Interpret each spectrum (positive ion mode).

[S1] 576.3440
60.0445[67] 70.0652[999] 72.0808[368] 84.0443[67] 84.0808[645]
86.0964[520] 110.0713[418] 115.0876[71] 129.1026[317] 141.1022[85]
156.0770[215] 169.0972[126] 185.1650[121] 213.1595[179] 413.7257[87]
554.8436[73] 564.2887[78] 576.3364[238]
Low-mass fragments fit 169.0972 C8H13N2O2+, 156.0770 C6H10N3O2+, 141.1022 C7H13N2O+, 129.1026 C6H13N2O+, 110.0713 C5H8N3+, 86.0964 C5H12N+, 84.0808 C5H10N+, 84.0443 C4H6NO+, 72.0808 C4H10N+, 70.0652 C4H8N+, 60.0445 C2H6NO+. No formula scored well. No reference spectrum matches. Retention time: 3.1 min.

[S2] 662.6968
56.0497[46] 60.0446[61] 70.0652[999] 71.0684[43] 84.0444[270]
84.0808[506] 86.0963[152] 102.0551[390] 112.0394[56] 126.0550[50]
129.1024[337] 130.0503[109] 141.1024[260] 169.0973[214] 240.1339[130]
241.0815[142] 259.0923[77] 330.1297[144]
Low-mass fragments fit 169.0973 C8H13N2O2+, 141.1024 C7H13N2O+, 130.0503 C5H8NO3+, 129.1024 C6H13N2O+, 126.0550 C6H8NO2+, 112.0394 C5H6NO2+, 102.0551 C4H8NO2+, 86.0963 C5H12N+, 84.0808 C5H10N+, 84.0444 C4H6NO+, 70.0652 C4H8N+, 60.0446 C2H6NO+. No formula scored well. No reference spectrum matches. Retention time: 3.4 min.

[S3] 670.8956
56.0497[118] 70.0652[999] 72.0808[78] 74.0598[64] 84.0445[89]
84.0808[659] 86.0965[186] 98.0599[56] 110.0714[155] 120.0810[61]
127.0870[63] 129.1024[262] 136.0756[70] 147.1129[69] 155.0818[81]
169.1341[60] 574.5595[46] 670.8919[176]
Low-mass fragments fit 169.1341 C9H17N2O+, 155.0818 C7H11N2O2+, 147.1129 C6H15N2O2+, 136.0756 C8H10NO+, 129.1024 C6H13N2O+, 127.0870 C6H11N2O+, 120.0810 C8H10N+, 110.0714 C5H8N3+, 98.0599 C5H8NO+, 86.0965 C5H12N+, 84.0808 C5H10N+, 84.0445 C4H6NO+, 74.0598 C3H8NO+, 72.0808 C4H10N+, 70.0652 C4H8N+, 56.0497 C3H6N+. No formula scored well. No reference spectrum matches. Retention time: 3.8 min.

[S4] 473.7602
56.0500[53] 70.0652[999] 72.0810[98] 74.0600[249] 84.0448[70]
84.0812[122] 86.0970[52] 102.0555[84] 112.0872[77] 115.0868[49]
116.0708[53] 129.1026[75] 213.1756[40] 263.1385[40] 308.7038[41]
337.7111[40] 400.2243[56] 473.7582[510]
Low-mass fragments fit 129.1026 C6H13N2O+, 116.0708 C5H10NO2+, 112.0872 C5H10N3+, 102.0555 C4H8NO2+, 86.0970 C5H12N+, 84.0812 C5H10N+, 84.0448 C4H6NO+, 74.0600 C3H8NO+, 72.0810 C4H10N+, 70.0652 C4H8N+, 56.0500 C3H6N+. No formula scored well. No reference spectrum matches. Retention time: 3.8 min.

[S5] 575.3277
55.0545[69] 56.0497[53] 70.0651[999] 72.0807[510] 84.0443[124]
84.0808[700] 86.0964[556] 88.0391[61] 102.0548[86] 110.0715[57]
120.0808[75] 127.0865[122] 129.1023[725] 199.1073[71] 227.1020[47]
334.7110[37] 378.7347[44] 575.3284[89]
Tentative composition C27H43N8O6+. The call may need more than this one scan. Retention time: 3.9 min.
Peak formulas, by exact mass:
  55.0545 = C4H7+
  56.0497 = C3H6N+
  70.0651 = C4H8N+
  72.0807 = C4H10N+
  84.0443 = C4H6NO+
  84.0808 = C5H10N+
  86.0964 = C5H12N+
  88.0391 = C3H6NO2+
  102.0548 = C4H8NO2+
  110.0715 = C5H8N3+
  120.0808 = C8H10N+
  127.0865 = C6H11N2O+
  129.1023 = C6H13N2O+
  199.1073 = C9H15N2O3+
  227.1020 = C10H15N2O4+
  575.3284 = C27H43N8O6+ precursor

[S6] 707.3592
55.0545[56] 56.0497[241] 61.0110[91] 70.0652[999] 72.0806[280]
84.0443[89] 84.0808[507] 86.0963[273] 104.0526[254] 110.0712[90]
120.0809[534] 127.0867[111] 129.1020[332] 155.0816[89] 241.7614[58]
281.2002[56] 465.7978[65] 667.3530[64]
Low-mass fragments fit 155.0816 C7H11N2O2+, 129.1020 C6H13N2O+, 127.0867 C6H11N2O+, 120.0809 C8H10N+, 110.0712 C5H8N3+, 86.0963 C5H12N+, 84.0808 C5H10N+, 84.0443 C4H6NO+, 72.0806 C4H10N+, 70.0652 C4H8N+, 56.0497 C3H6N+, 55.0545 C4H7+. No formula scored well. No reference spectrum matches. Retention time: 4.3 min.

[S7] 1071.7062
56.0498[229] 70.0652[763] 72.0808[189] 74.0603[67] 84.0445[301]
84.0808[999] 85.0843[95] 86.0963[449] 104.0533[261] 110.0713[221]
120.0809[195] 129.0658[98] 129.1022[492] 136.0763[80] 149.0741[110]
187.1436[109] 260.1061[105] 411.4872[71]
Low-mass fragments fit 136.0763 C8H10NO+, 129.1022 C6H13N2O+, 129.0658 C5H9N2O2+, 120.0809 C8H10N+, 110.0713 C5H8N3+, 86.0963 C5H12N+, 84.0808 C5H10N+, 84.0445 C4H6NO+, 74.0603 C3H8NO+, 72.0808 C4H10N+, 70.0652 C4H8N+, 56.0498 C3H6N+. No formula scored well. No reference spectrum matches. Retention time: 4.4 min.

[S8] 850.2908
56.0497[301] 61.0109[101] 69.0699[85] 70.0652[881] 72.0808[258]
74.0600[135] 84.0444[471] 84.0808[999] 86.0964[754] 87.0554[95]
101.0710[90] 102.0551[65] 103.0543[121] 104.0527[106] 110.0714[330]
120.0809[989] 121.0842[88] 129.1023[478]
Low-mass fragments fit 129.1023 C6H13N2O+, 120.0809 C8H10N+, 110.0714 C5H8N3+, 103.0543 C8H7+, 102.0551 C4H8NO2+, 101.0710 C4H9N2O+, 87.0554 C3H7N2O+, 86.0964 C5H12N+, 84.0808 C5H10N+, 84.0444 C4H6NO+, 74.0600 C3H8NO+, 72.0808 C4H10N+, 70.0652 C4H8N+, 69.0699 C5H9+, 56.0497 C3H6N+. No formula scored well. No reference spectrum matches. Retention time: 4.5 min.

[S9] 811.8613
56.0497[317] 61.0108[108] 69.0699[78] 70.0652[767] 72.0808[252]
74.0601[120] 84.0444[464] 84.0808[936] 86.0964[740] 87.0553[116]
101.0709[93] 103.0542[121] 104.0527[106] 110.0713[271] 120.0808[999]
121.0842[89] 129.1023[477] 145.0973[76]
Low-mass fragments fit 145.0973 C6H13N2O2+, 129.1023 C6H13N2O+, 120.0808 C8H10N+, 110.0713 C5H8N3+, 103.0542 C8H7+, 101.0709 C4H9N2O+, 87.0553 C3H7N2O+, 86.0964 C5H12N+, 84.0808 C5H10N+, 84.0444 C4H6NO+, 74.0601 C3H8NO+, 72.0808 C4H10N+, 70.0652 C4H8N+, 69.0699 C5H9+, 56.0497 C3H6N+. No formula scored well. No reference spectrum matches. Retention time: 4.6 min.

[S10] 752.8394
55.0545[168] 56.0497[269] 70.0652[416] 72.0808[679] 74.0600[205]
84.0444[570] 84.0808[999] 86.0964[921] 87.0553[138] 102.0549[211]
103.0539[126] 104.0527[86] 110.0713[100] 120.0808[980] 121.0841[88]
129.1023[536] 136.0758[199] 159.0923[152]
Low-mass fragments fit 159.0923 C10H11N2+, 136.0758 C8H10NO+, 129.1023 C6H13N2O+, 120.0808 C8H10N+, 110.0713 C5H8N3+, 103.0539 C8H7+, 102.0549 C4H8NO2+, 87.0553 C3H7N2O+, 86.0964 C5H12N+, 84.0808 C5H10N+, 84.0444 C4H6NO+, 74.0600 C3H8NO+, 72.0808 C4H10N+, 70.0652 C4H8N+, 56.0497 C3H6N+, 55.0545 C4H7+. No formula scored well. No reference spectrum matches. Retention time: 4.6 min.

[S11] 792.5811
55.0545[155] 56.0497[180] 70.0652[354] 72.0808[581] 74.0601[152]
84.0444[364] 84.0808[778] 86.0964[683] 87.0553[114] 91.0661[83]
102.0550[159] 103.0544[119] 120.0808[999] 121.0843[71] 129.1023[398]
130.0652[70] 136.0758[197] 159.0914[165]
Low-mass fragments fit 159.0914 C10H11N2+, 136.0758 C8H10NO+, 130.0652 C9H8N+, 129.1023 C6H13N2O+, 120.0808 C8H10N+, 103.0544 C8H7+, 102.0550 C4H8NO2+, 87.0553 C3H7N2O+, 86.0964 C5H12N+, 84.0808 C5H10N+, 84.0444 C4H6NO+, 74.0601 C3H8NO+, 72.0808 C4H10N+, 70.0652 C4H8N+, 56.0497 C3H6N+, 55.0545 C4H7+. No formula scored well. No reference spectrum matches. Retention time: 4.7 min.

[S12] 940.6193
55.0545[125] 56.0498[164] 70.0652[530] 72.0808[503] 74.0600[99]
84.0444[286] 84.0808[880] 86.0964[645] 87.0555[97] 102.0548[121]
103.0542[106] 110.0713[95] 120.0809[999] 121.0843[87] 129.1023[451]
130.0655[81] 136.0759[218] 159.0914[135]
Low-mass fragments fit 159.0914 C10H11N2+, 136.0759 C8H10NO+, 130.0655 C9H8N+, 129.1023 C6H13N2O+, 120.0809 C8H10N+, 110.0713 C5H8N3+, 103.0542 C8H7+, 102.0548 C4H8NO2+, 87.0555 C3H7N2O+, 86.0964 C5H12N+, 84.0808 C5H10N+, 84.0444 C4H6NO+, 74.0600 C3H8NO+, 72.0808 C4H10N+, 70.0652 C4H8N+, 56.0498 C3H6N+, 55.0545 C4H7+. No formula scored well. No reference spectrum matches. Retention time: 4.7 min.

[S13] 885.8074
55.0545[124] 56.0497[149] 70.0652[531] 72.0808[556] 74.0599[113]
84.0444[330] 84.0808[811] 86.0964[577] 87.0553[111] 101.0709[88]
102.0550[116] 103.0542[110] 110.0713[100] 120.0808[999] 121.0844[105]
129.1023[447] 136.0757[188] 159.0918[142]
Low-mass fragments fit 159.0918 C10H11N2+, 136.0757 C8H10NO+, 129.1023 C6H13N2O+, 120.0808 C8H10N+, 110.0713 C5H8N3+, 103.0542 C8H7+, 102.0550 C4H8NO2+, 101.0709 C4H9N2O+, 87.0553 C3H7N2O+, 86.0964 C5H12N+, 84.0808 C5H10N+, 84.0444 C4H6NO+, 74.0599 C3H8NO+, 72.0808 C4H10N+, 70.0652 C4H8N+, 56.0497 C3H6N+, 55.0545 C4H7+. No formula scored well. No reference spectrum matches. Retention time: 4.7 min.

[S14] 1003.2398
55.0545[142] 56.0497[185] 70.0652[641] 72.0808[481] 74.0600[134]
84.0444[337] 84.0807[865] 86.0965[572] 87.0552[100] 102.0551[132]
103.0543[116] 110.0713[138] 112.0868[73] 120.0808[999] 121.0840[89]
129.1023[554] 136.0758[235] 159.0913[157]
Low-mass fragments fit 159.0913 C10H11N2+, 136.0758 C8H10NO+, 129.1023 C6H13N2O+, 120.0808 C8H10N+, 112.0868 C5H10N3+, 110.0713 C5H8N3+, 103.0543 C8H7+, 102.0551 C4H8NO2+, 87.0552 C3H7N2O+, 86.0965 C5H12N+, 84.0807 C5H10N+, 84.0444 C4H6NO+, 74.0600 C3H8NO+, 72.0808 C4H10N+, 70.0652 C4H8N+, 56.0497 C3H6N+, 55.0545 C4H7+. No formula scored well. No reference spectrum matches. Retention time: 4.7 min.

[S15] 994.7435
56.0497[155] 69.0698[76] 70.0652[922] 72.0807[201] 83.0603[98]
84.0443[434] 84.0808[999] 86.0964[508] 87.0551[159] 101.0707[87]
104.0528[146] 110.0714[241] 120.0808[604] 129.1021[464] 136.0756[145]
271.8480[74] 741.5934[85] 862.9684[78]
Low-mass fragments fit 136.0756 C8H10NO+, 129.1021 C6H13N2O+, 120.0808 C8H10N+, 110.0714 C5H8N3+, 101.0707 C4H9N2O+, 87.0551 C3H7N2O+, 86.0964 C5H12N+, 84.0808 C5H10N+, 84.0443 C4H6NO+, 83.0603 C4H7N2+, 72.0807 C4H10N+, 70.0652 C4H8N+, 69.0698 C5H9+, 56.0497 C3H6N+. No formula scored well. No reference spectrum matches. Retention time: 4.7 min.

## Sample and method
Species: Mus musculus
Instrument: Q Exactive
Run details: material: ileum; extract: 70% methanol
Project: BAAT knockout mouse metabolome
Accession: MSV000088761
